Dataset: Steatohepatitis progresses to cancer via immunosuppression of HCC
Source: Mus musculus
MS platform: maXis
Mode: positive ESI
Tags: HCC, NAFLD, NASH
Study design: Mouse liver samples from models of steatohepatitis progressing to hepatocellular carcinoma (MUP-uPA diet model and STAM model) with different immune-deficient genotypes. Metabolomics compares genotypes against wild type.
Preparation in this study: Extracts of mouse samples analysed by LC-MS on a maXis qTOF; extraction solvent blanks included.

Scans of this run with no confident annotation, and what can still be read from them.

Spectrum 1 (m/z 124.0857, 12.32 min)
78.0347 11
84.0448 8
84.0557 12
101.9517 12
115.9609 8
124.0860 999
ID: Likely formula C6H9N3 ([M+H]+, ion C6H10N3+).

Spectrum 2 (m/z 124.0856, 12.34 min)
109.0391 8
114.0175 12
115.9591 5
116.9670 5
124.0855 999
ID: Tentative composition C6H10N3+.

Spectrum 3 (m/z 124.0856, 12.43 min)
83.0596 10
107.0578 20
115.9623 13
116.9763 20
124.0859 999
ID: The ion is C6H10N3+. A better scan would help confirm this.

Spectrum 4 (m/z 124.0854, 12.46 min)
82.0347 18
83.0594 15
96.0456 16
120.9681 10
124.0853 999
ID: Tentative composition C6H10N3+.

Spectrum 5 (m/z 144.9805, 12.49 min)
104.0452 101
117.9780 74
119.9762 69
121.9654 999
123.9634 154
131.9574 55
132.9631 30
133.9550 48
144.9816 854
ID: Reads as inorganic or metal-containing ion. (p = 0.80)

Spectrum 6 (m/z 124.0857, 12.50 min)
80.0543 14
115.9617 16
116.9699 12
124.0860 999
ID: Tentative composition C6H10N3+.

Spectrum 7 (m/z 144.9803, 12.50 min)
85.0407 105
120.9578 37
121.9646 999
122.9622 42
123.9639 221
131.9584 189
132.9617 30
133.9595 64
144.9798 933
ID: Reads as inorganic or metal-containing ion. (p = 0.80)

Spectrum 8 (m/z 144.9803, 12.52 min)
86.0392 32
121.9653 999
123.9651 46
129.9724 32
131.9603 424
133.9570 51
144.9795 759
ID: Reads as inorganic or metal-containing ion. (p = 0.80)

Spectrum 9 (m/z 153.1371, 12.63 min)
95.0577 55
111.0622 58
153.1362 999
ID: The ion is C9H17N2+. A better scan would help confirm this.

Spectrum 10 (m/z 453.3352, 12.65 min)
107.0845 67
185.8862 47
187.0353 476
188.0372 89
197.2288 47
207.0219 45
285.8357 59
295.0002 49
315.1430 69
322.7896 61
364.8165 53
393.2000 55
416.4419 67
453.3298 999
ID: Tentative composition C30H45O3+. A better scan would help confirm this.

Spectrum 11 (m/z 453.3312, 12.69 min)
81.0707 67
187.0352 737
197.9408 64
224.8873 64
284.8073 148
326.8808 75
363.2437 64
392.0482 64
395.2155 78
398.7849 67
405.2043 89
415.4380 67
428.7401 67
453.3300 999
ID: Tentative composition C30H45O3+. A better scan would help confirm this.

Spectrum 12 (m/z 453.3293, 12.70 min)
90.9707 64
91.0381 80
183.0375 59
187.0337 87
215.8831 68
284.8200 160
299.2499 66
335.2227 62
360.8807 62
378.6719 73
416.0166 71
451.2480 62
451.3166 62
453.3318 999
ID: Tentative composition C30H45O3+. A better scan would help confirm this.

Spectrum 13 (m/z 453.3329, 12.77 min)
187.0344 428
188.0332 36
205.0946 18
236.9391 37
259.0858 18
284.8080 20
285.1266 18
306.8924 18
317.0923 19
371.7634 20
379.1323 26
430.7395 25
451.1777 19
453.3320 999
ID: Tentative composition C30H45O3+. A better scan would help confirm this.

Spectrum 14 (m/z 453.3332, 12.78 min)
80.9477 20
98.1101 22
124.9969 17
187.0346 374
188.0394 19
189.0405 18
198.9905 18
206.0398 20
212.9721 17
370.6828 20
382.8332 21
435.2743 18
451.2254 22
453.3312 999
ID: Tentative composition C30H45O3+. A better scan would help confirm this.

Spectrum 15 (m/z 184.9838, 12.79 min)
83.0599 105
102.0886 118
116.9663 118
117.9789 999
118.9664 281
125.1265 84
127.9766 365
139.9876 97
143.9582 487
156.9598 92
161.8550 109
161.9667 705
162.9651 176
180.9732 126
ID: Reads as inorganic or metal-containing ion. (p = 0.80)

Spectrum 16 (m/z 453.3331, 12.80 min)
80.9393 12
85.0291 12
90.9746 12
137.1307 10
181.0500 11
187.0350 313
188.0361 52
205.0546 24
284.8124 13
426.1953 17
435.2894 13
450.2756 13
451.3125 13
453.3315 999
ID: Tentative composition C30H45O3+. A better scan would help confirm this.

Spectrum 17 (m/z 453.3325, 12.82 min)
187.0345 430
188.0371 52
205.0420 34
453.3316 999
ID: Tentative composition C28H46NaO3+. (p = 0.58).
Chance of each structure for C28H46O3 [M+Na]+: Cc1c(O)cc2c(c1C=O)OC(C)(CCCC(C)CCCC(C)CCCC(C)C)CC2, p=0.11; Cc1cc(O)c(C=O)c2c1OC(C)(CCCC(C)CCCC(C)CCCC(C)C)CC2, p=0.10; CC(=O)c1c(O)ccc2c1OC(C)(CCCC(C)CCCC(C)CCCC(C)C)CC2, p=0.06; CC(=O)c1cc2c(cc1O)OC(C)(CCCC(C)CCCC(C)CCCC(C)C)CC2, p=0.04; something else, p=0.69
Peak assignments: 187.0345 C9H8NaO3+; 453.3316 precursor

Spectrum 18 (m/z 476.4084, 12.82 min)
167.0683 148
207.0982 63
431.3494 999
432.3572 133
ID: Tentative composition C30H54NO3+. A better scan would help confirm this. (p = 0.66).
Peak assignments: 167.0683 C9H11O3+; 207.0982 C12H15O3+; 431.3494 C28H47O3+ (C2H7N lost)

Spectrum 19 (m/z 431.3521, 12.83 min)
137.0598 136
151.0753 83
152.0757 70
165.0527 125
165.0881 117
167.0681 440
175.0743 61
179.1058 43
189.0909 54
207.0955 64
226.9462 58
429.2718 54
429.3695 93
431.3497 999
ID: Tentative composition C28H47O3+. A better scan would help confirm this. (p = 0.70).
Chance of each structure for C28H46O3 [M+H]+: CC1=C(C)C2=C(CCC(C)(CCCC(C)CCCC(C)CCCC(C)C)O2)C(=O)C1=O, p=0.07; CC(=CCC1=C(O)C(C)=C(C)C(=O)C1=O)CCCC(C)CCCC(C)CCCC(C)C, p=0.04; Cc1c(O)cc2c(c1C)OC(C)(CCCC(C)CCCC(C)CCCC(C)C)CC2=O, p=0.03; something else, p=0.86
Peak assignments: 137.0598 C8H9O2+; 151.0753 C9H11O2+; 165.0527 C9H9O3+; 165.0881 C10H13O2+; 167.0681 C9H11O3+; 175.0743 C11H11O2+; 179.1058 C11H15O2+; 189.0909 C12H13O2+; 431.3497 precursor

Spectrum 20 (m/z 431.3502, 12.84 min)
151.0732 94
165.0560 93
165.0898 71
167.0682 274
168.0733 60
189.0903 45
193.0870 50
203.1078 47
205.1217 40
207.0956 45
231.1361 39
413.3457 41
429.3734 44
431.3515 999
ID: Tentative composition C28H47O3+. (p = 0.72).
Chance of each structure for C28H46O3 [M+H]+: CC1=C(C)C2=C(CCC(C)(CCCC(C)CCCC(C)CCCC(C)C)O2)C(=O)C1=O, p=0.11; CC(=CCC1=C(O)C(C)=C(C)C(=O)C1=O)CCCC(C)CCCC(C)CCCC(C)C, p=0.06; Cc1c(O)cc2c(c1C)OC(C)(CCCC(C)CCCC(C)CCCC(C)C)CC2=O, p=0.05; Cc1c(O)cc2c(c1C=O)OC(C)(CCCC(C)CCCC(C)CCCC(C)C)CC2, p=0.03; something else, p=0.75
Peak assignments: 151.0732 C9H11O2+; 165.0898 C10H13O2+; 167.0682 C9H11O3+; 189.0903 C12H13O2+; 205.1217 C13H17O2+; 231.1361 C15H19O2+; 431.3515 precursor

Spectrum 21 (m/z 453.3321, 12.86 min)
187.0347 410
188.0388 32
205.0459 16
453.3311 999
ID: Tentative composition C28H46NaO3+. (p = 0.58).
Chance of each structure for C28H46O3 [M+Na]+: Cc1c(O)cc2c(c1C=O)OC(C)(CCCC(C)CCCC(C)CCCC(C)C)CC2, p=0.11; Cc1cc(O)c(C=O)c2c1OC(C)(CCCC(C)CCCC(C)CCCC(C)C)CC2, p=0.10; CC(=O)c1c(O)ccc2c1OC(C)(CCCC(C)CCCC(C)CCCC(C)C)CC2, p=0.06; CC(=O)c1cc2c(cc1O)OC(C)(CCCC(C)CCCC(C)CCCC(C)C)CC2, p=0.04; something else, p=0.69
Peak assignments: 187.0347 C9H8NaO3+; 453.3311 precursor

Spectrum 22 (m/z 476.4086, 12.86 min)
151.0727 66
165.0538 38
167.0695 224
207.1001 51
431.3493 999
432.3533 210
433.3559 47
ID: Tentative composition C30H54NO3+. A better scan would help confirm this. (p = 0.74).
Peak assignments: 151.0727 C9H11O2+; 167.0695 C9H11O3+; 207.1001 C12H15O3+; 431.3493 C28H47O3+ (C2H7N lost)

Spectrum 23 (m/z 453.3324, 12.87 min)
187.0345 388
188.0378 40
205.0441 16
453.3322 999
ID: Tentative composition C28H46NaO3+. (p = 0.58).
Chance of each structure for C28H46O3 [M+Na]+: Cc1c(O)cc2c(c1C=O)OC(C)(CCCC(C)CCCC(C)CCCC(C)C)CC2, p=0.11; Cc1cc(O)c(C=O)c2c1OC(C)(CCCC(C)CCCC(C)CCCC(C)C)CC2, p=0.10; CC(=O)c1c(O)ccc2c1OC(C)(CCCC(C)CCCC(C)CCCC(C)C)CC2, p=0.06; CC(=O)c1cc2c(cc1O)OC(C)(CCCC(C)CCCC(C)CCCC(C)C)CC2, p=0.04; something else, p=0.69
Peak assignments: 187.0345 C9H8NaO3+; 453.3322 precursor

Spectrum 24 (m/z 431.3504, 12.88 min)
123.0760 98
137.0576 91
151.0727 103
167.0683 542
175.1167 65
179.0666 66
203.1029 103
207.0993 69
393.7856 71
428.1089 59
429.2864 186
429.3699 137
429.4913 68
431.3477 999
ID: Tentative composition C28H47O3+. A better scan would help confirm this. (p = 0.70).
Chance of each structure for C28H46O3 [M+H]+: CC1=C(C)C2=C(CCC(C)(CCCC(C)CCCC(C)CCCC(C)C)O2)C(=O)C1=O, p=0.07; CC(=CCC1=C(O)C(C)=C(C)C(=O)C1=O)CCCC(C)CCCC(C)CCCC(C)C, p=0.04; Cc1c(O)cc2c(c1C)OC(C)(CCCC(C)CCCC(C)CCCC(C)C)CC2=O, p=0.03; something else, p=0.86
Peak assignments: 137.0576 C8H9O2+; 151.0727 C9H11O2+; 167.0683 C9H11O3+; 203.1029 C13H15O2+; 207.0993 C12H15O3+; 431.3477 precursor

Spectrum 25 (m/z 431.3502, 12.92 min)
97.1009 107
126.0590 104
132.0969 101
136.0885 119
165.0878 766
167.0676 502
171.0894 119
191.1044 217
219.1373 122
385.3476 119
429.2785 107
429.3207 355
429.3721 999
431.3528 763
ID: Tentative composition C28H47O3+. A better scan would help confirm this.

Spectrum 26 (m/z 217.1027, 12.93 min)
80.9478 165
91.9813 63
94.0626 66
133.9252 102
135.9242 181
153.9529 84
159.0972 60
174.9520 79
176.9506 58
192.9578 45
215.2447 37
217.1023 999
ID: Reads as inorganic or metal-containing ion. A better scan would help confirm this. (p = 0.78)

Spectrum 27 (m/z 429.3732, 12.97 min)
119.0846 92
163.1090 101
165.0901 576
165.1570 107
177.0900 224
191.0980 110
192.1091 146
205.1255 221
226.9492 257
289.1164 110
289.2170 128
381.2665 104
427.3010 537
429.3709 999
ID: The ion is C29H49O2+. A better scan would help confirm this.

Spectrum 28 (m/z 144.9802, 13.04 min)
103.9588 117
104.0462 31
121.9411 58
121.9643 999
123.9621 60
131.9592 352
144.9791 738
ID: Reads as inorganic or metal-containing ion. (p = 0.80)

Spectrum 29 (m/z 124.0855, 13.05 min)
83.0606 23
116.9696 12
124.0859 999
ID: The ion is C6H10N3+. A better scan would help confirm this. (p = 0.98).
Peak assignments: 83.0606 C4H7N2+ (C2H3N lost); 124.0859 precursor
